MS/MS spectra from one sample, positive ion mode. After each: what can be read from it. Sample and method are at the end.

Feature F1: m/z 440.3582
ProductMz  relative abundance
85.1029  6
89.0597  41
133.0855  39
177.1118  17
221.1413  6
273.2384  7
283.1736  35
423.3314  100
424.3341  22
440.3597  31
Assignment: [M+NH4]+ of C22H46O7; a weak lead is CCCCCCCCCCOCCOCCOCCOCCOCCOCCO or something close to it. Class: Organooxygen compounds. Estimated probability 0.62. Eluted at 358 s.
Ranked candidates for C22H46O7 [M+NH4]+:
- CCCCCCCCCCOCCOCCOCCOCCOCCOCCO: 62%
- CC(C)CCCCCCCOCCOCCOCCOCCOCCOCCO: 5%
- CCCCCC(CCC)COCCOCCOCCOCCOCCOCCO: 3%
- other: 30%
Assigned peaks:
- m/z 440.3597 precursor
- m/z 423.3314 C22H47O7+ (NH3 lost)
- m/z 177.1118 C8H17O4+
- m/z 133.0855 C6H13O3+
- m/z 89.0597 C4H9O2+

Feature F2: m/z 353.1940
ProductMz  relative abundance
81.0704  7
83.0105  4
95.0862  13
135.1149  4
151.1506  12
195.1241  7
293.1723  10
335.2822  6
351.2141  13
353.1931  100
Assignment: The ion is C17H30NaO6+. This scan alone may not settle the call. Eluted at 354 s.

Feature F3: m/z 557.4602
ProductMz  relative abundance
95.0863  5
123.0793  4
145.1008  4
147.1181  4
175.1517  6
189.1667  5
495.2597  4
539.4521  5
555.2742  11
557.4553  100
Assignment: Low-mass fragments fit 145.1008 C11H13+, 95.0863 C7H11+. Eluted at 354 s.

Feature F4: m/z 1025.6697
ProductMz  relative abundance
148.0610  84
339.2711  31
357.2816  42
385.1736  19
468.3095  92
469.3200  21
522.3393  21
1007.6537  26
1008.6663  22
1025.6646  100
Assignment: Unassigned. Eluted at 354 s.

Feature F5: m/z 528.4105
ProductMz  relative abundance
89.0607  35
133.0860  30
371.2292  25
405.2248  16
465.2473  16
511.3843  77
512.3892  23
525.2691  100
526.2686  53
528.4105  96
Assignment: Likely formula C26H54O9 ([M+NH4]+, ion C26H58NO9+). Eluted at 357 s.

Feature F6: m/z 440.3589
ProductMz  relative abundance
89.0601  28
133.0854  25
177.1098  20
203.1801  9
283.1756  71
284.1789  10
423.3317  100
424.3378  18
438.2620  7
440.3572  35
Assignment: [M+NH4]+ of C22H46O7; a weak lead is CCCCCCCCCCOCCOCCOCCOCCOCCOCCO or something close to it. Class: Organooxygen compounds. Estimated probability 0.61. Eluted at 357 s.
Ranked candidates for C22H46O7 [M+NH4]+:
- CCCCCCCCCCOCCOCCOCCOCCOCCOCCO: 61%
- CC(C)CCCCCCCOCCOCCOCCOCCOCCOCCO: 5%
- CCCCCC(CCC)COCCOCCOCCOCCOCCOCCO: 3%
- other: 31%
Assigned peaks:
- m/z 440.3572 precursor
- m/z 423.3317 C22H47O7+ (NH3 lost)
- m/z 283.1756 C12H27O7+
- m/z 203.1801 C15H23+
- m/z 133.0854 C6H13O3+
- m/z 89.0601 C4H9O2+

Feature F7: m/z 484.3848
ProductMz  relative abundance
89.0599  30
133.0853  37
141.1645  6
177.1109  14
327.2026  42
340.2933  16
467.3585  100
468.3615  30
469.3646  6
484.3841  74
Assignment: [M+NH4]+ of C24H50O8; a weak lead is CCCCCCCCCCOCCOCCOCCOCCOCCOCCOCCO or something close to it. Class: Organooxygen compounds. Estimated probability 0.57. Eluted at 358 s.
Ranked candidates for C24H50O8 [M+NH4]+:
- CCCCCCCCCCOCCOCCOCCOCCOCCOCCOCCO: 57%
- CC(C)CCCCCCCOCCOCCOCCOCCOCCOCCOCCO: 6%
- other: 37%
Assigned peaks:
- m/z 484.3841 precursor
- m/z 467.3585 C24H51O8+ (NH3 lost)
- m/z 327.2026 C14H31O8+
- m/z 141.1645 C10H21+
- m/z 133.0853 C6H13O3+
- m/z 89.0599 C4H9O2+

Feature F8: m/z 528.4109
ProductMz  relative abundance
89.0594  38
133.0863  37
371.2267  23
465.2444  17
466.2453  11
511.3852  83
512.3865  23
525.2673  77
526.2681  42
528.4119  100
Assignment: Likely formula C26H54O9 ([M+NH4]+, ion C26H58NO9+). Eluted at 358 s.

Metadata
Species: Homo sapiens
Acquired on: maXis impact HD
Sample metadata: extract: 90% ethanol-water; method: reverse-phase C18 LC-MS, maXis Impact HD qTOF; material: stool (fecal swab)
Project: American Gut Phase 1 - Metabolomics
Accession: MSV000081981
